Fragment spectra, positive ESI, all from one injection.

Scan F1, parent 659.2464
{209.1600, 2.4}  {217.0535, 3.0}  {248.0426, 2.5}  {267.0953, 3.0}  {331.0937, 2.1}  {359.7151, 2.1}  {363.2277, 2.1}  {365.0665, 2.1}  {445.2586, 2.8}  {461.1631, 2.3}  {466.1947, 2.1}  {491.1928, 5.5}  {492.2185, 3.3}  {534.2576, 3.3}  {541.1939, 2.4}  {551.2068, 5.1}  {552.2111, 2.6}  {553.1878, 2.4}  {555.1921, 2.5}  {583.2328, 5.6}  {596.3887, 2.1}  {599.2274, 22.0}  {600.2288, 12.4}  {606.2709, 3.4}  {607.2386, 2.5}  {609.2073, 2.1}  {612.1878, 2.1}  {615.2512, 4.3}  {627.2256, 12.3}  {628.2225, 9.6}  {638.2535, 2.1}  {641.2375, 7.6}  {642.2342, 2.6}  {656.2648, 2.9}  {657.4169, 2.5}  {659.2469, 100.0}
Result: Best ion formula, uncertain: C35H40NaO11+. A better scan would help confirm this. Retention 8.1 min.

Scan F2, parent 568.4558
{185.0756, 4.0}  {189.1706, 4.7}  {193.0143, 4.9}  {203.1363, 4.2}  {239.2431, 5.0}  {287.1651, 4.0}  {292.1637, 4.0}  {310.3021, 5.3}  {311.2934, 21.5} [C20H39O2+]  {312.3002, 10.5}  {316.1843, 5.7}  {325.1267, 5.5}  {329.3319, 6.3}  {333.2822, 9.9}  {334.2749, 4.9} [C21H36NO2+]  {367.1022, 4.3}  {368.3514, 100.0} [C23H46NO2+]  {369.3551, 7.5}  {373.1649, 3.9}  {379.1189, 3.8}  {386.3270, 5.2} [C22H44NO4+]  {389.2555, 3.9}  {394.3720, 11.6}  {405.2261, 5.4}  {423.2692, 3.8}  {437.8361, 4.0}  {447.2956, 5.4}  {451.3164, 6.5}  {467.2097, 4.1}  {469.4196, 4.4}  {481.3409, 4.4}  {541.3894, 3.8}  {548.3027, 5.1}  {549.2225, 5.8}  {549.3080, 4.2}  {568.4540, 13.5} [C33H62NO6+ (precursor)]
Result: Best ion formula, uncertain: C33H62NO6+. Retention 8.2 min.

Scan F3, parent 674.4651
{185.1181, 7.1}  {201.1453, 7.4}  {202.1004, 9.8}  {221.1155, 8.4}  {225.0961, 6.9} [C8H17O7+]  {229.1307, 7.0}  {241.1928, 14.1}  {267.1219, 89.1} [C14H19O5+]  {268.1219, 11.7}  {323.1836, 100.0} [C18H27O5+]  {324.1861, 20.6}  {367.2760, 8.0}  {379.2390, 9.2}  {382.2569, 7.2} [C21H36NO5+]  {413.2938, 7.4}  {415.1753, 44.9}  {416.1732, 7.3}  {421.3278, 6.9}  {433.1872, 32.0} [C23H29O8+]  {448.2359, 8.0}  {471.2366, 32.2}  {472.3474, 10.6}  {473.2934, 7.6}  {501.2361, 10.9}  {527.3017, 29.5}  {528.3027, 16.1}  {534.2325, 9.0}  {593.2687, 14.9}  {597.2410, 8.4}  {598.2331, 7.7}  {631.3634, 7.5}  {635.4653, 7.1}  {640.2509, 8.9}  {657.4281, 10.3}  {671.3074, 10.0}  {671.4476, 9.4}
Result: [M+NH4]+ of C39H60O8; best candidate, uncertain: CC(C)(C)c1cc(CCC(=O)OCC(CO)(CO)COC(=O)CCc2cc(C(C)(C)C)c(O)c(C(C)(C)C)c2)cc(C(C)(C)C)c1O. A better scan would help confirm this. Retention 8.2 min.
Candidates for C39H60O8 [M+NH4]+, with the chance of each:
- CC(C)(C)c1cc(CCC(=O)OCC(CO)(CO)COC(=O)CCc2cc(C(C)(C)C)c(O)c(C(C)(C)C)c2)cc(C(C)(C)C)c1O 0.68
- none of these 0.32

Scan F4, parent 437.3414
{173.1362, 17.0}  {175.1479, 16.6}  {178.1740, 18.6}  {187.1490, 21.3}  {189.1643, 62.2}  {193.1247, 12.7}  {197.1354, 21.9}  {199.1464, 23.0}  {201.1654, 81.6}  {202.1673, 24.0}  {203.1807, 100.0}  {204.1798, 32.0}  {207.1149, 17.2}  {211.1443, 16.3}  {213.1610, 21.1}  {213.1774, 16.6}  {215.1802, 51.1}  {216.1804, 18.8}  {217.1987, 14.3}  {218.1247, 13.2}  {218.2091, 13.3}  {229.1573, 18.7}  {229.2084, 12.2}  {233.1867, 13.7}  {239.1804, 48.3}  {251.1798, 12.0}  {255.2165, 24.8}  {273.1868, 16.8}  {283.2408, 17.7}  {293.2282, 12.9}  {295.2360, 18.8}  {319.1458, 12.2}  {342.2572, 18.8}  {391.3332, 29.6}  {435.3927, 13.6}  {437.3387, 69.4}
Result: Best ion formula, uncertain: C30H45O2+. Retention 8.2 min.

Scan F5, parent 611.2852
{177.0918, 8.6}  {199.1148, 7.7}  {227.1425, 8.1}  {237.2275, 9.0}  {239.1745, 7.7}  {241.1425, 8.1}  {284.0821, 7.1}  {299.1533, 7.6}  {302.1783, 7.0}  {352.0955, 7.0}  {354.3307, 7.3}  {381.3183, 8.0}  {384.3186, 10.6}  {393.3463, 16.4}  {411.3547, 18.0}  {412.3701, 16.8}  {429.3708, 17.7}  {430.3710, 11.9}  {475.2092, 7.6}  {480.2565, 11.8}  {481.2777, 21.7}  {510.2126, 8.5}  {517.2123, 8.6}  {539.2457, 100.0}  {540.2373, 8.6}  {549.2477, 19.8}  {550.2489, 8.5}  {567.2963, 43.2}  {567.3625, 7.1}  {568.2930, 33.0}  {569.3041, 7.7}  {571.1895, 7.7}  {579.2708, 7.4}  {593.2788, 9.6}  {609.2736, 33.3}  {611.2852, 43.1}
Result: Best ion formula, uncertain: C35H39N4O6+. A better scan would help confirm this. Retention 8.3 min.

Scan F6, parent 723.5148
{207.2095, 4.0}  {299.2571, 7.1} [C18H35O3+]  {327.2889, 5.9} [C20H39O3+]  {549.4858, 64.0} [C35H65O4+]  {550.4911, 26.8}  {551.5016, 100.0} [C35H67O4+]  {552.5064, 29.7}  {553.5054, 5.6}
Result: C38H76O10P+; most likely C38H75O10P as [M+H]+. No structure assigned. Likely class: Glycerophospholipids. Retention 8.4 min.

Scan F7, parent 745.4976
{195.0027, 100.0} [C3H9NaO6P+]  {196.0069, 8.0}  {503.2839, 3.5}  {549.4860, 18.1}  {550.4890, 6.3}  {551.5042, 28.2} [C35H67O4+]  {552.5047, 14.9}  {571.4693, 3.2}  {573.4881, 8.6} [C37H65O4+]  {574.4926, 3.3}  {743.4818, 7.6}  {745.5067, 3.8} [C38H75NaO10P+ (precursor)]
Result: C38H75NaO10P+; most likely C38H75O10P as [M+Na]+. No structure assigned. Likely class: Glycerophospholipids. Retention 8.4 min.

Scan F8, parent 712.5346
{184.0704, 9.4}  {185.0790, 6.8}  {201.1678, 4.4}  {203.1730, 7.4}  {215.1761, 7.4}  {216.1806, 6.3}  {231.2142, 7.3}  {243.2110, 33.3} [C18H27+]  {244.2147, 6.8}  {245.1149, 4.3}  {260.2366, 100.0} [C18H30N+]  {261.2162, 8.1}  {261.2399, 20.0}  {263.2390, 10.2}  {272.2582, 22.1} [C16H34NO2+]  {278.2448, 27.3}  {312.2512, 4.5}  {313.2599, 5.5}  {314.2695, 4.4} [C18H36NO3+]  {317.2506, 4.9}  {336.2929, 4.7}  {337.2070, 4.2}  {337.2735, 9.3} [C21H37O3+]  {368.3123, 16.1}  {514.4610, 18.0} [C34H60NO2+]  {516.4833, 8.1}  {517.4734, 5.5}  {523.4644, 8.4}  {532.4810, 5.8}  {537.4904, 8.3}  {575.5029, 72.3} [C37H67O4+]  {679.4709, 12.9}  {680.4761, 5.2}  {709.3114, 5.0}  {709.4819, 24.9}  {710.4921, 12.9}
Result: A weak lead: HexCer 34:3;O3, C40H73NO9, [M+H]+. Retention 8.4 min.

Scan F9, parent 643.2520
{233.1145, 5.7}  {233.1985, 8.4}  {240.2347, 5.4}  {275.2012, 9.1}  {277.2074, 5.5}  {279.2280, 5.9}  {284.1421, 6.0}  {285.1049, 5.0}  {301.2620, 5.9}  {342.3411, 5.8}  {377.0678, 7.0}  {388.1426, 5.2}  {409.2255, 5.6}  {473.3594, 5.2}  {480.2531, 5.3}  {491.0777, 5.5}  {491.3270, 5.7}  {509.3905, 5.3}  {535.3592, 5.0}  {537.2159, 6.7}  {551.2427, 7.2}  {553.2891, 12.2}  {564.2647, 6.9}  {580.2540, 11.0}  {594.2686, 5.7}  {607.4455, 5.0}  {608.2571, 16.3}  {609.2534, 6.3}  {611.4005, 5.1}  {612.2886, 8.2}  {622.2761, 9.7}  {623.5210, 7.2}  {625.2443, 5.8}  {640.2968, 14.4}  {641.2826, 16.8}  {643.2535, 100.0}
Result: Best ion formula, uncertain: C36H36N4NaO6+. Another ion of the same compound would help confirm this. Retention 8.4 min.

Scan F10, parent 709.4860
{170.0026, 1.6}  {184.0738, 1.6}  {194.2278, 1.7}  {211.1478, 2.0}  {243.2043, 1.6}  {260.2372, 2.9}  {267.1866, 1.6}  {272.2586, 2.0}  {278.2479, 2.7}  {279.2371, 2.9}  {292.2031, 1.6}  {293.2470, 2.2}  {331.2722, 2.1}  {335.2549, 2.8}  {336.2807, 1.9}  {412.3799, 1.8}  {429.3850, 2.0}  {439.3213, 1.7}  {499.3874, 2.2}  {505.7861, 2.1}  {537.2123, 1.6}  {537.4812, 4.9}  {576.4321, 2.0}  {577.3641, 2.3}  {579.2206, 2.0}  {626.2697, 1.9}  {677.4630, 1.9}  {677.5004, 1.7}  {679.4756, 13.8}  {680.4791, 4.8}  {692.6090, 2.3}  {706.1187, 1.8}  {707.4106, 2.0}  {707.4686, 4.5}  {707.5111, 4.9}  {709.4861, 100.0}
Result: A weak lead: PS 30:0, C36H70NO10P, [M+H]+. The selected precursor is its M+1 isotope peak. Retention 8.4 min.

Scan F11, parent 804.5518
{184.0741, 33.7} [C5H15NO4P+]  {262.2234, 8.6}  {267.2077, 9.4} [C13H32O3P+]  {270.1375, 8.5}  {270.2021, 8.1}  {279.2275, 8.1}  {300.2889, 7.6} [C18H38NO2+]  {307.2233, 8.3}  {309.1256, 9.1}  {335.2641, 14.6}  {359.2284, 8.4}  {363.2890, 10.7} [C23H39O3+]  {386.1418, 10.7}  {393.3289, 10.4}  {430.3342, 8.1}  {443.3219, 9.5}  {465.2410, 9.8} [C25H38O6P+]  {475.8020, 8.1}  {503.3303, 9.9} [C30H48O4P+]  {509.2137, 9.0}  {514.3687, 8.0}  {593.2667, 10.2}  {597.4899, 9.8} [C39H65O4+]  {599.5010, 37.8} [C39H67O4+]  {600.5100, 17.6} [C35H71NO4P+]  {603.5333, 8.1} [C39H71O4+]  {621.4822, 100.0} [C34H70O7P+]  {622.5010, 57.5}  {623.5012, 10.0}  {675.4794, 9.7}  {718.3098, 7.8}  {741.4708, 7.9}  {745.4764, 37.2} [C43H70O8P+ (C3H9N lost)]  {746.4878, 31.7} [C43H71O8P+•]  {789.3410, 8.1}  {804.5587, 28.1} [C46H79NO8P+ (precursor)]
Result: C46H79NO8P+; most likely C46H78NO8P as [M+H]+. No structure assigned. Likely class: Glycerophospholipids. Retention 8.5 min.

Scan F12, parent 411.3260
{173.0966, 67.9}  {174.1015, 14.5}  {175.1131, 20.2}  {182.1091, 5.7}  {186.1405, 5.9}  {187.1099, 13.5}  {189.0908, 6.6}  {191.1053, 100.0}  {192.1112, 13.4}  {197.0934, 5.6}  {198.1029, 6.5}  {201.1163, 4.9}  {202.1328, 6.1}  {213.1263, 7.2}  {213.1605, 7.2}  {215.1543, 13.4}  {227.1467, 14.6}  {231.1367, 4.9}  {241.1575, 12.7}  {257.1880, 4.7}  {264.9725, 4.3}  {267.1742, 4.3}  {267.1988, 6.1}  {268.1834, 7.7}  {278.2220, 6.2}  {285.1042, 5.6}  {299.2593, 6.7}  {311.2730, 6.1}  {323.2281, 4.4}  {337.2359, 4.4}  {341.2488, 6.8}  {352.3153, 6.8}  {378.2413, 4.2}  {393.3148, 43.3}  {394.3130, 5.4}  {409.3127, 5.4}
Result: Composition C28H43O2+; not identified further. A better scan would help confirm this. Retention 8.5 min.

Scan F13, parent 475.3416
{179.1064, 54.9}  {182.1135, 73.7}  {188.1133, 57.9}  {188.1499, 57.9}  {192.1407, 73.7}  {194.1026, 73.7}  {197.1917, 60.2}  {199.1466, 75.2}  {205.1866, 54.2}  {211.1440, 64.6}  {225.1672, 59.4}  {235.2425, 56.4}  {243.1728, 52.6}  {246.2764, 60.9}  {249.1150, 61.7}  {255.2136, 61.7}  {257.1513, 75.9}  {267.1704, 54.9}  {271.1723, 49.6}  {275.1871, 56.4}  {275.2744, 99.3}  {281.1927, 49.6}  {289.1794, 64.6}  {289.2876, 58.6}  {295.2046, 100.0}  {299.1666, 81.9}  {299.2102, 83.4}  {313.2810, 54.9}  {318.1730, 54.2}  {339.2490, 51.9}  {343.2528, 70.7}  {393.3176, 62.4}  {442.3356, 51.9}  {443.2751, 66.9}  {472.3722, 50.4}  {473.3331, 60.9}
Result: Best ion formula, uncertain: C29H47O5+. A better scan would help confirm this. Much of the strong signal is not assigned to this ion. Retention 8.5 min.

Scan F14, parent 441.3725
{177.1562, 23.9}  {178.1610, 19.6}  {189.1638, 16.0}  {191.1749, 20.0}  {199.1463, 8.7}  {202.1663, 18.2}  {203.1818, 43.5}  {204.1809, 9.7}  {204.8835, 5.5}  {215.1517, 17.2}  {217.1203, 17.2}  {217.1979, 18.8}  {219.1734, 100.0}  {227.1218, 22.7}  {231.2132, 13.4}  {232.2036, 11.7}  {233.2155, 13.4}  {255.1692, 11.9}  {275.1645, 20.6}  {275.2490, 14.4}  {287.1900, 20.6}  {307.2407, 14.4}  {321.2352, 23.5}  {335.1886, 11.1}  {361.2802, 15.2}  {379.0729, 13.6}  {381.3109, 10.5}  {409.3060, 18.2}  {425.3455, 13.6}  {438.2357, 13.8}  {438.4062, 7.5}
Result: Composition C30H49O2+; not identified further. Much of the strong signal is not assigned to this ion. Retention 8.5 min.

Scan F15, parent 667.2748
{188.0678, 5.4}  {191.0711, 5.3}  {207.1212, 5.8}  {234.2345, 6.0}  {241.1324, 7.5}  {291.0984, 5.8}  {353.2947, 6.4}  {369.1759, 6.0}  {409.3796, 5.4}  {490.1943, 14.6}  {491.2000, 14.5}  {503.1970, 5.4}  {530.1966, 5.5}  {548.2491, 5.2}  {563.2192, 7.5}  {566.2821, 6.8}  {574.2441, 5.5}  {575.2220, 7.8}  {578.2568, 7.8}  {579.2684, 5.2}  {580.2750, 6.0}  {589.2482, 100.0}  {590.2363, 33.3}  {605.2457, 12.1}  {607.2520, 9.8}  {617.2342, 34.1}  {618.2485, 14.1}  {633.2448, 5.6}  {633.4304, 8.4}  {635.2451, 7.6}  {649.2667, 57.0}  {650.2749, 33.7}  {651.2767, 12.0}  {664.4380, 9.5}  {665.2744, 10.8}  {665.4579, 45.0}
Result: Best ion formula, uncertain: C37H39N4O8+. A better scan would help confirm this. Retention 8.5 min.

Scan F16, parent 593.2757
{173.1367, 4.6}  {191.1717, 3.4}  {219.2063, 3.3}  {243.0988, 4.4}  {247.1322, 4.6} [C15H19O3+]  {253.2130, 3.5}  {255.1220, 4.4} [C13H19O5+]  {255.2228, 3.4}  {280.2184, 5.1}  {281.0561, 4.0} [C15H9N2O4+]  {301.2679, 4.0}  {304.1535, 4.4} [C17H22NO4+]  {309.2753, 3.9}  {310.2847, 4.0}  {326.1003, 3.8}  {329.2528, 4.0}  {337.2399, 3.6}  {342.2275, 3.6}  {378.2400, 4.6}  {397.1526, 3.5} [C25H21N2O3+]  {418.2718, 3.7}  {429.0949, 4.1}  {445.2632, 3.4} [C32H33N2+]  {461.2232, 4.9} [C31H29N2O2+]  {485.2120, 3.5}  {531.2393, 11.5} [C33H31N4O3+ (C2H6O2 lost)]  {531.4119, 4.6}  {532.2375, 7.7} [C34H32N2O4+•]  {533.2520, 58.5} [C33H33N4O3+ (C2H4O2 lost)]  {534.2540, 4.8}  {535.2643, 5.9}  {565.2713, 6.0}  {591.2573, 46.8}  {591.3419, 4.0}  {591.4088, 3.7}  {593.2764, 100.0} [C35H37N4O5+ (precursor)]
Result: Best ion formula, uncertain: C35H37N4O5+. Retention 8.5 min.

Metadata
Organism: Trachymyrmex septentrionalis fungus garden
Acquired on: maXis
Material: fungus garden
Method: C18 reversed phase, ESI, maXis Q-TOF
Extract: dichloromethane/methanol
Project: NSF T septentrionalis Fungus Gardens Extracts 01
